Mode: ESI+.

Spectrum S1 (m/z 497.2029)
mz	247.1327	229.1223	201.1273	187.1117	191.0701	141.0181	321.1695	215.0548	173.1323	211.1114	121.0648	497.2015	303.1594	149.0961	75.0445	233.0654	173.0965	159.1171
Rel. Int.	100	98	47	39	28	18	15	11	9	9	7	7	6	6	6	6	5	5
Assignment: Tentative composition C24H33O11+. Retention time: 4.7 min.
Peak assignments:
75.0445 C3H7O2+
121.0648 C8H9O+
141.0181 C6H5O4+
149.0961 C10H13O+
159.1171 C12H15+
173.0965 C12H13O+
173.1323 C13H17+
187.1117 C13H15O+
191.0701 C11H11O3+
201.1273 C14H17O+
211.1114 C15H15O+
215.0548 C9H11O6+
229.1223 C15H17O2+
233.0654 C9H13O7+
247.1327 C15H19O3+
303.1594 C18H23O4+ loss of C6H10O7
321.1695 C18H25O5+ loss of C6H8O6
497.2015 C24H33O11+ precursor

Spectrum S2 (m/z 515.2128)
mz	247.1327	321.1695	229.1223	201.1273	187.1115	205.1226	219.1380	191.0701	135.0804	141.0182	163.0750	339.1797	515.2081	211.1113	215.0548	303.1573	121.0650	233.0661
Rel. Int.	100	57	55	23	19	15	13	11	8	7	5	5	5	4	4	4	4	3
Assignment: C24H35O12+; most likely C24H34O12 as [M+H]+. No structure assigned. Retention time: 4.8 min.
Chance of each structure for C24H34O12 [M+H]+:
CC(C=CC1(O)C(C)=CC(=O)CC1(C)C)=CC(=O)OCC(O)COC1OC(C(=O)O)C(O)C(O)C1O (in silico): 0.07
CC(C=CC1(O)C(C)=CC(=O)CC1(C)C)=CC(=O)OCC(CO)OC1OC(C(=O)O)C(O)C(O)C1O (in silico): 0.03
other: 0.90
Peak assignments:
135.0804 C9H11O+
141.0182 C6H5O4+
163.0750 C10H11O2+
187.1115 C13H15O+
191.0701 C11H11O3+
201.1273 C14H17O+
205.1226 C13H17O2+
211.1113 C15H15O+
219.1380 C14H19O2+
229.1223 C15H17O2+
247.1327 C15H19O3+
321.1695 C18H25O5+ loss of C6H10O7
339.1797 C18H27O6+ loss of C6H8O6
515.2081 C24H35O12+ precursor

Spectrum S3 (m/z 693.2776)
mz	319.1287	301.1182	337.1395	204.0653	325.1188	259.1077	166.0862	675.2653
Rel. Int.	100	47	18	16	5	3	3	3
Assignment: C35H41N4O11+; most likely C35H40N4O11 as [M+H]+. No structure assigned. Class: Tetrapyrroles and derivatives. Retention time: 4.8 min.
Chance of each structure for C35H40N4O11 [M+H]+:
COC(=O)C1C(=O)c2c([nH]c(Cc3[nH]c(C=O)c(C)c3CCO)c2C)C1c1[nH]c(C=C2NC(=O)C(C(O)CO)=C2CO)c(C)c1CCC(=O)O (in silico): 0.11
other: 0.89
Peak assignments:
204.0653 C11H10NO3+
301.1182 C16H17N2O4+
319.1287 C16H19N2O5+
325.1188 C18H17N2O4+
337.1395 C16H21N2O6+

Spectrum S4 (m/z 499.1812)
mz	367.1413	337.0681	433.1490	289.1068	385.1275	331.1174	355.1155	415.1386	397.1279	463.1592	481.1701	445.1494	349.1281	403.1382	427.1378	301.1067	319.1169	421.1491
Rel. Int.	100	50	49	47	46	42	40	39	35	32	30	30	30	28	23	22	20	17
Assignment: Tentative composition C23H31O12+. Retention time: 4.8 min.
Peak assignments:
289.1068 C16H17O5+
301.1067 C17H17O5+ loss of C6H14O7
319.1169 C17H19O6+ loss of C6H12O6
331.1174 C18H19O6+ loss of C5H12O6
349.1281 C18H21O7+ loss of C5H10O5
385.1275 C21H21O7+ loss of C2H10O5
397.1279 C22H21O7+ loss of CH10O5
403.1382 C21H23O8+ loss of C2H8O4
415.1386 C22H23O8+ loss of CH8O4
421.1491 C21H25O9+ loss of C2H6O3
427.1378 C23H23O8+ loss of H8O4
433.1490 C22H25O9+ loss of CH6O3
445.1494 C23H25O9+ loss of 3 H2O
463.1592 C23H27O10+ loss of 2 H2O
481.1701 C23H29O11+ loss of H2O

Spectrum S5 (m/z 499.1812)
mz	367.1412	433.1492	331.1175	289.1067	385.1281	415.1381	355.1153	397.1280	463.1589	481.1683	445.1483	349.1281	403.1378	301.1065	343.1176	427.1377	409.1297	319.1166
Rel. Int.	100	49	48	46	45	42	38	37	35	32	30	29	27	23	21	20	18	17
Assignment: Tentative composition C23H31O12+. Retention time: 4.8 min.
Peak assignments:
289.1067 C16H17O5+
301.1065 C17H17O5+ loss of C6H14O7
319.1166 C17H19O6+ loss of C6H12O6
331.1175 C18H19O6+ loss of C5H12O6
349.1281 C18H21O7+ loss of C5H10O5
385.1281 C21H21O7+ loss of C2H10O5
397.1280 C22H21O7+ loss of CH10O5
403.1378 C21H23O8+ loss of C2H8O4
409.1297 C23H21O7+ loss of H10O5
415.1381 C22H23O8+ loss of CH8O4
427.1377 C23H23O8+ loss of H8O4
433.1492 C22H25O9+ loss of CH6O3
445.1483 C23H25O9+ loss of 3 H2O
463.1589 C23H27O10+ loss of 2 H2O

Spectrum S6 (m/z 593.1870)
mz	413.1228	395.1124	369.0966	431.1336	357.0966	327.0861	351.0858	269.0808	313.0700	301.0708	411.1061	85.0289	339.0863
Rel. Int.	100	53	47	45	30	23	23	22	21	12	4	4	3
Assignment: C28H33O14+; most likely C28H32O14 as [M+H]+. No structure assigned. Retention time: 4.8 min.
Chance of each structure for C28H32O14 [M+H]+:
COc1cc(-c2cc(=O)c3c(O)c(C4CC(O)C(O)C(C)O4)c(OC4OC(CO)C(O)C(O)C4O)cc3o2)ccc1O: 0.18
Torosaflavone B 3'-O-glucopyranoside, COc1ccc(-c2cc(=O)c3c(O)c(C4CC(O)C(O)C(C)O4)c(O)cc3o2)cc1OC1OC(CO)C(O)C(O)C1O: 0.05
other: 0.77
Peak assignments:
269.0808 C16H13O4+
301.0708 C16H13O6+
313.0700 C17H13O6+
327.0861 C18H15O6+
351.0858 C20H15O6+
357.0966 C19H17O7+
369.0966 C20H17O7+
395.1124 C22H19O7+ loss of C6H14O7
413.1228 C22H21O8+ loss of C6H12O6
431.1336 C22H23O9+ loss of C6H10O5

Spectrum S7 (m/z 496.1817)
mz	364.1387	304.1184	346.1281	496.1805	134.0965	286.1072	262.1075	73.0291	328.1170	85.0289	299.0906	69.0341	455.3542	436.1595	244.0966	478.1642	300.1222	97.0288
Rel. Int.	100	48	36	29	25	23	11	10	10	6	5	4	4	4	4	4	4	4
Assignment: C23H30NO11+; most likely C23H29NO11 as [M+H]+. No structure assigned. Retention time: 4.8 min.
Peak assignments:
69.0341 C4H5O+
73.0291 C3H5O2+
85.0289 C4H5O2+
134.0965 C9H12N+
262.1075 C14H16NO4+
286.1072 C16H16NO4+
299.0906 C17H15O5+ loss of C6H15NO6
304.1184 C16H18NO5+ loss of C7H12O6
328.1170 C18H18NO5+ loss of C5H12O6
346.1281 C18H20NO6+ loss of C5H10O5
364.1387 C18H22NO7+ loss of C5H8O4
496.1805 C23H30NO11+ precursor

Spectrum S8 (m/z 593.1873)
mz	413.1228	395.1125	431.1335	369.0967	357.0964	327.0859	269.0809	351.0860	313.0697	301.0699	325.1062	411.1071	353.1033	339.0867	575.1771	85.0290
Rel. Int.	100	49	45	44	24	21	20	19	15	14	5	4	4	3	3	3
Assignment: C28H33O14+; most likely C28H32O14 as [M+H]+. No structure assigned. Retention time: 4.8 min.
Chance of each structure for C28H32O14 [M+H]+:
COc1cc(-c2cc(=O)c3c(O)c(C4CC(O)C(O)C(C)O4)c(OC4OC(CO)C(O)C(O)C4O)cc3o2)ccc1O: 0.18
Torosaflavone B 3'-O-glucopyranoside, COc1ccc(-c2cc(=O)c3c(O)c(C4CC(O)C(O)C(C)O4)c(O)cc3o2)cc1OC1OC(CO)C(O)C(O)C1O: 0.05
other: 0.77
Peak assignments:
269.0809 C16H13O4+
301.0699 C16H13O6+
313.0697 C17H13O6+
325.1062 C19H17O5+
327.0859 C18H15O6+
351.0860 C20H15O6+
357.0964 C19H17O7+
369.0967 C20H17O7+
395.1125 C22H19O7+ loss of C6H14O7
413.1228 C22H21O8+ loss of C6H12O6
431.1335 C22H23O9+ loss of C6H10O5

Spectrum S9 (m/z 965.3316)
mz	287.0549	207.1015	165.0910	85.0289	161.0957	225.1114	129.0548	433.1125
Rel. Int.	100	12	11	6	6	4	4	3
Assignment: Tentative composition C45H57O23+. A better scan would help confirm this. Retention time: 4.9 min.
Peak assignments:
85.0289 C4H5O2+
161.0957 C11H13O+
165.0910 C10H13O2+
207.1015 C12H15O3+
225.1114 C12H17O4+
287.0549 C15H11O6+

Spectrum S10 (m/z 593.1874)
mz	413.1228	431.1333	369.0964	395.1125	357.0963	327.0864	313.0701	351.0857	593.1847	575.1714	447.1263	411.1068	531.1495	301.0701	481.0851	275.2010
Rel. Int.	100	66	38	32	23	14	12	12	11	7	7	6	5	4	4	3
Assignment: C28H33O14+; most likely C28H32O14 as [M+H]+. No structure assigned. Retention time: 5.0 min.
Chance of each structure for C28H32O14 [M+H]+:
COc1cc(-c2cc(=O)c3c(O)c(C4CC(O)C(O)C(C)O4)c(OC4OC(CO)C(O)C(O)C4O)cc3o2)ccc1O: 0.18
Torosaflavone B 3'-O-glucopyranoside, COc1ccc(-c2cc(=O)c3c(O)c(C4CC(O)C(O)C(C)O4)c(O)cc3o2)cc1OC1OC(CO)C(O)C(O)C1O: 0.05
other: 0.77
Peak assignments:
301.0701 C16H13O6+
313.0701 C17H13O6+
327.0864 C18H15O6+
351.0857 C20H15O6+
357.0963 C19H17O7+
369.0964 C20H17O7+
395.1125 C22H19O7+ loss of C6H14O7
411.1068 C22H19O8+ loss of C6H14O6
413.1228 C22H21O8+ loss of C6H12O6
431.1333 C22H23O9+ loss of C6H10O5
531.1495 C26H27O12+ loss of C2H6O2
593.1847 C28H33O14+ precursor

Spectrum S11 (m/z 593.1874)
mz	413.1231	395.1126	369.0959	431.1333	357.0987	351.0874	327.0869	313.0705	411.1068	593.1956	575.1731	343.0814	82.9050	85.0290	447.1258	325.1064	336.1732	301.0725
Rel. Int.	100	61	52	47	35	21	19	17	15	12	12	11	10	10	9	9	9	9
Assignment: C28H33O14+; most likely C28H32O14 as [M+H]+. No structure assigned. Retention time: 5.0 min.
Chance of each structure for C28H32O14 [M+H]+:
COc1cc(-c2cc(=O)c3c(O)c(C4CC(O)C(O)C(C)O4)c(OC4OC(CO)C(O)C(O)C4O)cc3o2)ccc1O: 0.18
Torosaflavone B 3'-O-glucopyranoside, COc1ccc(-c2cc(=O)c3c(O)c(C4CC(O)C(O)C(C)O4)c(O)cc3o2)cc1OC1OC(CO)C(O)C(O)C1O: 0.05
other: 0.77
Peak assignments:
85.0290 C4H5O2+
313.0705 C17H13O6+
325.1064 C19H17O5+
327.0869 C18H15O6+
343.0814 C18H15O7+
351.0874 C20H15O6+
369.0959 C20H17O7+
395.1126 C22H19O7+ loss of C6H14O7
411.1068 C22H19O8+ loss of C6H14O6
413.1231 C22H21O8+ loss of C6H12O6
431.1333 C22H23O9+ loss of C6H10O5

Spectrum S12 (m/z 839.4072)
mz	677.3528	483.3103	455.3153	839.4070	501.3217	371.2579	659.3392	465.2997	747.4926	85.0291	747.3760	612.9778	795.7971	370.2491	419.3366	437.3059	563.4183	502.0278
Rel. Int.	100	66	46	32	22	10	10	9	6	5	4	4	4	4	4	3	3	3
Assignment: C42H63O17+; most likely C42H62O17 as [M+H]+. No structure assigned. A better scan would help confirm this. Retention time: 5.0 min.
Peak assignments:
85.0291 C4H5O2+
371.2579 C24H35O3+
455.3153 C29H43O4+
465.2997 C30H41O4+
483.3103 C30H43O5+
501.3217 C30H45O6+
677.3528 C36H53O12+ loss of C6H10O5
839.4070 C42H63O17+ precursor

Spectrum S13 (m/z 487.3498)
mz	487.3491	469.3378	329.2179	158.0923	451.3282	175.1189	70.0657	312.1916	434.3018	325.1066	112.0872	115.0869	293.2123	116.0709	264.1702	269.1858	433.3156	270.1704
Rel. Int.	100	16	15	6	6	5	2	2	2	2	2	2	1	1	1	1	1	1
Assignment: C24H47N4O6+; most likely C24H46N4O6 as [M+H]+. No structure assigned. Retention time: 5.0 min.
Peak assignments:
70.0657 C4H8N+
112.0872 C5H10N3+
115.0869 C5H11N2O+
116.0709 C5H10NO2+
158.0923 C6H12N3O2+
175.1189 C6H15N4O2+
264.1702 C14H22N3O2+
269.1858 C14H25N2O3+
270.1704 C14H24NO4+
293.2123 C18H29O3+ loss of C6H18N4O3
312.1916 C15H26N3O4+ loss of C9H21NO2
329.2179 C15H29N4O4+ loss of C9H18O2
433.3156 C24H41N4O3+ loss of 3 H2O
434.3018 C24H40N3O4+ loss of 2 H2O + NH3
451.3282 C24H43N4O4+ loss of 2 H2O
469.3378 C24H45N4O5+ loss of H2O
487.3491 C24H47N4O6+ precursor

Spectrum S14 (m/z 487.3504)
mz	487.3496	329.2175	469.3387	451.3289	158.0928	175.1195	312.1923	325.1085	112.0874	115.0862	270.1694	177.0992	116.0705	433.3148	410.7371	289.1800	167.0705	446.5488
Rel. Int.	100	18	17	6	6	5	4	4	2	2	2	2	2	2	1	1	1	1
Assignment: C24H47N4O6+; most likely C24H46N4O6 as [M+H]+. No structure assigned. Retention time: 5.0 min.
Peak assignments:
112.0874 C5H10N3+
115.0862 C5H11N2O+
116.0705 C5H10NO2+
158.0928 C6H12N3O2+
167.0705 C9H11O3+
175.1195 C6H15N4O2+
177.0992 C5H13N4O3+
270.1694 C14H24NO4+
312.1923 C15H26N3O4+ loss of C9H21NO2
329.2175 C15H29N4O4+ loss of C9H18O2
451.3289 C24H43N4O4+ loss of 2 H2O
469.3387 C24H45N4O5+ loss of H2O
487.3496 C24H47N4O6+ precursor

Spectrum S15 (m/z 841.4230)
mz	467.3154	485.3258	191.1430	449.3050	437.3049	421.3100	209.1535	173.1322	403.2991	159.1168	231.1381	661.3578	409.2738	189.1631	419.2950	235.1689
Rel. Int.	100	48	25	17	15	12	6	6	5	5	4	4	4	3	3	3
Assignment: C42H65O17+; most likely C42H64O17 as [M+H]+. No structure assigned. Retention time: 5.0 min.
Peak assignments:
159.1168 C12H15+
173.1322 C13H17+
191.1430 C13H19O+
209.1535 C13H21O2+
231.1381 C15H19O2+
403.2991 C29H39O+
421.3100 C29H41O2+
437.3049 C29H41O3+
449.3050 C30H41O3+
467.3154 C30H43O4+
485.3258 C30H45O5+

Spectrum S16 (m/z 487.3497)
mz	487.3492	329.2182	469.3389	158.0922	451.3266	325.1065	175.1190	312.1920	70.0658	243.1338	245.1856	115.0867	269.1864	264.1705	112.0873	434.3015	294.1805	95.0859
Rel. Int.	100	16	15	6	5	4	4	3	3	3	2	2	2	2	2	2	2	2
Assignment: C24H47N4O6+; most likely C24H46N4O6 as [M+H]+. No structure assigned. Retention time: 5.0 min.
Peak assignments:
70.0658 C4H8N+
95.0859 C7H11+
112.0873 C5H10N3+
115.0867 C5H11N2O+
158.0922 C6H12N3O2+
175.1190 C6H15N4O2+
243.1338 C11H19N2O4+
245.1856 C12H25N2O3+
264.1705 C14H22N3O2+
269.1864 C14H25N2O3+
312.1920 C15H26N3O4+ loss of C9H21NO2
329.2182 C15H29N4O4+ loss of C9H18O2
434.3015 C24H40N3O4+ loss of 2 H2O + NH3
451.3266 C24H43N4O4+ loss of 2 H2O
469.3389 C24H45N4O5+ loss of H2O
487.3492 C24H47N4O6+ precursor

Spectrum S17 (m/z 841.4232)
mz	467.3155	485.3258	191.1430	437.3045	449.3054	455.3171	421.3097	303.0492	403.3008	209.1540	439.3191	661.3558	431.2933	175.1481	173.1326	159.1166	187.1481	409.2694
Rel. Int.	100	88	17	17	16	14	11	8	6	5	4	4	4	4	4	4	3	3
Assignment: C42H65O17+; most likely C42H64O17 as [M+H]+. No structure assigned. Retention time: 5.0 min.
Peak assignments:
191.1430 C13H19O+
209.1540 C13H21O2+
303.0492 C15H11O7+
403.3008 C29H39O+
421.3097 C29H41O2+
431.2933 C30H39O2+
437.3045 C29H41O3+
439.3191 C29H43O3+
449.3054 C30H41O3+
455.3171 C29H43O4+
467.3155 C30H43O4+
485.3258 C30H45O5+
661.3558 C36H53O11+ loss of C6H12O6

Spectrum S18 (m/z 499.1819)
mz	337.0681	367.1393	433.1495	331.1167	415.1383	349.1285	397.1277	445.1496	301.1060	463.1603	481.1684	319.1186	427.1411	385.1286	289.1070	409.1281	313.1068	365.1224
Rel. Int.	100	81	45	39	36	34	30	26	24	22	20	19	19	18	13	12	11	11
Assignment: Tentative composition C23H31O12+. Retention time: 5.0 min.
Peak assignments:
289.1070 C16H17O5+
301.1060 C17H17O5+ loss of C6H14O7
319.1186 C17H19O6+ loss of C6H12O6
331.1167 C18H19O6+ loss of C5H12O6
349.1285 C18H21O7+ loss of C5H10O5
365.1224 C18H21O8+ loss of C5H10O4
367.1393 C18H23O8+ loss of C5H8O4
385.1286 C21H21O7+ loss of C2H10O5
397.1277 C22H21O7+ loss of CH10O5
409.1281 C23H21O7+ loss of H10O5
415.1383 C22H23O8+ loss of CH8O4
433.1495 C22H25O9+ loss of CH6O3
445.1496 C23H25O9+ loss of 3 H2O
463.1603 C23H27O10+ loss of 2 H2O

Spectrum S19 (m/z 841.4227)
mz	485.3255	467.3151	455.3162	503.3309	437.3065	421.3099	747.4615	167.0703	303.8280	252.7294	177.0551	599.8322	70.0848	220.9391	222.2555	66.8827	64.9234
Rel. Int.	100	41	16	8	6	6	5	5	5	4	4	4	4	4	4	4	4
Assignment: C42H65O17+; most likely C42H64O17 as [M+H]+. No structure assigned. Retention time: 5.1 min.
Peak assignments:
167.0703 C9H11O3+
177.0551 C10H9O3+
421.3099 C29H41O2+
437.3065 C29H41O3+
455.3162 C29H43O4+
467.3151 C30H43O4+
485.3255 C30H45O5+

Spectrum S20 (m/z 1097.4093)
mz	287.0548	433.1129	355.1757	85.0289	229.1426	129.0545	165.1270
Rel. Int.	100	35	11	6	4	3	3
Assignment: Tentative composition C56H62N6NaO16+. Another ion of the same compound would help confirm this. Retention time: 5.1 min.
Peak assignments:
85.0289 C4H5O2+

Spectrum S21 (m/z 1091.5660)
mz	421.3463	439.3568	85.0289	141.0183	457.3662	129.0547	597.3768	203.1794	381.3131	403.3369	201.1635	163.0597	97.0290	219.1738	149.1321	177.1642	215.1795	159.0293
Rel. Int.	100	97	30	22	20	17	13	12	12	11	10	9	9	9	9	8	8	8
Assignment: [M+H]+ of C53H86O23; a weak lead is CC1OC(OC2C(OC3C(OC4CCC5(C)C(CCC6(C)C5CC=C5C7CC(C)(C)C(OC8OCC(O)C(O)C8O)C(O)C7(C)CCC56C)C4(C)CO)OC(C(=O)O)C(O)C3O)OC(CO)C(O)C2O)C(O)C(O)C1O or something close to it. Retention time: 5.1 min.
Chance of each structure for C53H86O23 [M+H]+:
Kudzusaponin SA3, CC1OC(OC2C(OC3C(OC4CCC5(C)C(CCC6(C)C5CC=C5C7CC(C)(C)C(O)C(OC8OCC(O)C(O)C8O)C7(C)CCC56C)C4(C)CO)OC(C(=O)O)C(O)C3O)OC(CO)C(O)C2O)C(O)C(O)C1O: 0.15
CC1OC(OC2C(OC3C(OC4CCC5(C)C(CCC6(C)C5CC=C5C7CC(C)(C)C(OC8OCC(O)C(O)C8O)C(O)C7(C)CCC56C)C4(C)CO)OC(C(=O)O)C(O)C3O)OC(CO)C(O)C2O)C(O)C(O)C1O: 0.03
other: 0.82
Peak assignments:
85.0289 C4H5O2+
97.0290 C5H5O2+
129.0547 C6H9O3+
141.0183 C6H5O4+
149.1321 C11H17+
159.0293 C6H7O5+
163.0597 C6H11O5+
177.1642 C13H21+
201.1635 C15H21+
203.1794 C15H23+
215.1795 C16H23+
219.1738 C15H23O+
403.3369 C30H43+
421.3463 C30H45O+
439.3568 C30H47O2+
457.3662 C30H49O3+

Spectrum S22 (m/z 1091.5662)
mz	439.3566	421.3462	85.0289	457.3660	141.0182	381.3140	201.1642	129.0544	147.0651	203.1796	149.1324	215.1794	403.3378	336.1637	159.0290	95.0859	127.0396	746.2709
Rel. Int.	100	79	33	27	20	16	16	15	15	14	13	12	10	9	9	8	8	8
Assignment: [M+H]+ of C53H86O23; a weak lead is CC1OC(OC2C(OC3C(OC4CCC5(C)C(CCC6(C)C5CC=C5C7CC(C)(C)C(OC8OCC(O)C(O)C8O)C(O)C7(C)CCC56C)C4(C)CO)OC(C(=O)O)C(O)C3O)OC(CO)C(O)C2O)C(O)C(O)C1O or something close to it. Retention time: 5.1 min.
Chance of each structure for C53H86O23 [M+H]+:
Kudzusaponin SA3, CC1OC(OC2C(OC3C(OC4CCC5(C)C(CCC6(C)C5CC=C5C7CC(C)(C)C(O)C(OC8OCC(O)C(O)C8O)C7(C)CCC56C)C4(C)CO)OC(C(=O)O)C(O)C3O)OC(CO)C(O)C2O)C(O)C(O)C1O: 0.15
CC1OC(OC2C(OC3C(OC4CCC5(C)C(CCC6(C)C5CC=C5C7CC(C)(C)C(OC8OCC(O)C(O)C8O)C(O)C7(C)CCC56C)C4(C)CO)OC(C(=O)O)C(O)C3O)OC(CO)C(O)C2O)C(O)C(O)C1O: 0.03
other: 0.82
Peak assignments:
85.0289 C4H5O2+
95.0859 C7H11+
127.0396 C6H7O3+
129.0544 C6H9O3+
141.0182 C6H5O4+
147.0651 C6H11O4+
149.1324 C11H17+
159.0290 C6H7O5+
201.1642 C15H21+
203.1796 C15H23+
215.1794 C16H23+
381.3140 C27H41O+
421.3462 C30H45O+
439.3566 C30H47O2+
457.3660 C30H49O3+

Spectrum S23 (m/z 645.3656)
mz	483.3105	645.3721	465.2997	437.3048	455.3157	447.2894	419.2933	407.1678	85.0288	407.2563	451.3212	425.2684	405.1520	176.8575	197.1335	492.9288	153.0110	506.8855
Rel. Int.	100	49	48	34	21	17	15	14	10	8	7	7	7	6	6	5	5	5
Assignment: Tentative composition C36H53O10+. A better scan would help confirm this. Retention time: 5.1 min.
Peak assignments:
85.0288 C4H5O2+
197.1335 C15H17+
419.2933 C29H39O2+
425.2684 C27H37O4+
437.3048 C29H41O3+
447.2894 C30H39O3+ loss of C6H14O7
451.3212 C30H43O3+ loss of C6H10O7
455.3157 C29H43O4+ loss of C7H10O6
465.2997 C30H41O4+ loss of C6H12O6
483.3105 C30H43O5+ loss of C6H10O5

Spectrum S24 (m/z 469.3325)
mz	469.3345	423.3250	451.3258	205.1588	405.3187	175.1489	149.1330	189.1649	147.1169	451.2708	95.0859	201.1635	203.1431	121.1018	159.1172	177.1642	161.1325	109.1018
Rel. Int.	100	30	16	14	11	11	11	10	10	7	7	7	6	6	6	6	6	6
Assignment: Fragments with one fitting formula: 161.1325 C12H17+, 159.1172 C12H15+, 149.1330 C11H17+, 147.1169 C11H15+, 121.1018 C9H13+, 109.1018 C8H13+, 95.0859 C7H11+. Retention time: 5.1 min.

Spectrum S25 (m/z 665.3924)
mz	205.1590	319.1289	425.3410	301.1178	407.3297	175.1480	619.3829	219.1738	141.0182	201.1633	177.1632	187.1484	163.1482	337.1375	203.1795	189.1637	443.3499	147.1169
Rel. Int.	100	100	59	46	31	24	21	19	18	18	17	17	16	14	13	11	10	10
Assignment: Fragments with one fitting formula: 163.1482 C12H19+, 147.1169 C11H15+. Retention time: 5.1 min.

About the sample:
Organism or sample type: Sesbania emerus
Acquired on: Orbitrap Fusion
Study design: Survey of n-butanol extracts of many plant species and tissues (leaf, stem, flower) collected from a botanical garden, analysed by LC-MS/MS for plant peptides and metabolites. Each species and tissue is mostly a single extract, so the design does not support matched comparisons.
Sample: setting: botanical garden, adult live plants
Title: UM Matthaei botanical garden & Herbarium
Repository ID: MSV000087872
